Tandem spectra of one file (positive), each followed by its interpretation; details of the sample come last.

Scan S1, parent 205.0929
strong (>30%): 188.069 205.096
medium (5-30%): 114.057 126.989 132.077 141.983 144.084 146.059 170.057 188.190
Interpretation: Tentative composition C6H13N4O4+. May be an in-source fragment. Eluted at 1.2 min.

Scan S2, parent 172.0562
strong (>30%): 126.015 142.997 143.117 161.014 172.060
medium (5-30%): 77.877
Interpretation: Losses from the precursor: C2H6O to 126.015. Eluted at 4.6 min.

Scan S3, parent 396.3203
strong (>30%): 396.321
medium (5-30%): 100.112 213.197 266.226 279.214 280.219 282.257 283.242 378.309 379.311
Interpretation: Losses from the precursor: H2O to 378.309. Candidate ion formulas, none certain: C22H42N3O3+, score 0.56. The first would be C22H41N3O3 as [M+H]+. If C22H42N3O3+: assigned ions: 378.309 C22H40N3O2+, 283.242 C21H31+, 282.257 C16H32N3O+, 213.197 C12H25N2O+, 100.112 C6H14N+. Eluted at 3.5 min.

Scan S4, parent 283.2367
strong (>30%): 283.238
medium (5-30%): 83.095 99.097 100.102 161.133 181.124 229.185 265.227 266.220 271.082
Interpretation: Losses from the precursor: H2O to 265.227. Eluted at 3.3 min.

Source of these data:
Source: Homo sapiens
Mass spectrometer: maXis
Time: Week 6
Material: skin swab, lower back
Method: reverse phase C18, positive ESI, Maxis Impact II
Clinical group: healthy
Title: Lululemon clothes study
